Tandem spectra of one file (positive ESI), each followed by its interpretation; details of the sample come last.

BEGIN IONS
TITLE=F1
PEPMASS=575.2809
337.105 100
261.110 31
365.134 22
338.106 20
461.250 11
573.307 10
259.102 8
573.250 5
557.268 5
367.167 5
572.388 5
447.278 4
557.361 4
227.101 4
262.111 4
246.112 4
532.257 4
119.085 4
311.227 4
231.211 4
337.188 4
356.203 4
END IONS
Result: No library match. No formula scored well. RT 222 s.

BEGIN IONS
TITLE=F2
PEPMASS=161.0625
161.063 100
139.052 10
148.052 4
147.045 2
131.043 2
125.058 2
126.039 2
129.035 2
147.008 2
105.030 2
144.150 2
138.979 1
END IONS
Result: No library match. No formula scored well. Mass differences fit CH4O to 129.035. RT 132 s.

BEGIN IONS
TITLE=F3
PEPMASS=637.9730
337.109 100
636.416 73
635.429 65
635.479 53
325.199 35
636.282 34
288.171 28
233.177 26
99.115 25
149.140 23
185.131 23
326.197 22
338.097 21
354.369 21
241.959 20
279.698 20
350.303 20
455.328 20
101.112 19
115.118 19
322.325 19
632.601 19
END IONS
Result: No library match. No formula scored well. Low-mass fragments fit 149.140 C5H17N4O+, 99.115 C7H15+. RT 386 s.

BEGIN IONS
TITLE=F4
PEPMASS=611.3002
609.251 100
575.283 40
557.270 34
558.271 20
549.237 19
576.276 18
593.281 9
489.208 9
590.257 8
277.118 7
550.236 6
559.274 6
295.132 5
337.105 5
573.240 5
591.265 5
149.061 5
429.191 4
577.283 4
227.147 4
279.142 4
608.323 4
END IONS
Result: Ion formula probably C29H48NaO12+. Another ion of the same compound would help confirm this. Much of the strong signal is not assigned to this ion. RT 222 s.

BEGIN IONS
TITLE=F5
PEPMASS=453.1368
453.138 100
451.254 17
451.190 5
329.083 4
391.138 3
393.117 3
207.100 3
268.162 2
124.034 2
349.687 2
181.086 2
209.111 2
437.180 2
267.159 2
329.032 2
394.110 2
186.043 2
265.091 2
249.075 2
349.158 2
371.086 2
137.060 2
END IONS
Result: Ion formula probably C19H26NaO11+. RT 157 s.

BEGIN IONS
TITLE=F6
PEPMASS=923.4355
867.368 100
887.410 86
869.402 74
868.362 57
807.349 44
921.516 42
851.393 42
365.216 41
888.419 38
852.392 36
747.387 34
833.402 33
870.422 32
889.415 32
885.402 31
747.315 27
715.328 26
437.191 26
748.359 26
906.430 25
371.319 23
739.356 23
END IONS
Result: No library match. No formula scored well. Mass differences fit 2 H2O to 887.410, 3 H2O to 869.402, C4H8 to 867.368. RT 240 s.

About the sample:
Organism: Homo sapiens
Acquired on: maXis
Study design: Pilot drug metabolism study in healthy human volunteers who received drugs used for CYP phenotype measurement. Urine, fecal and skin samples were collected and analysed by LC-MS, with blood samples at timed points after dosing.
Material: skin
Clinical group: healthy
Dataset: DrugMetabolism
Tags: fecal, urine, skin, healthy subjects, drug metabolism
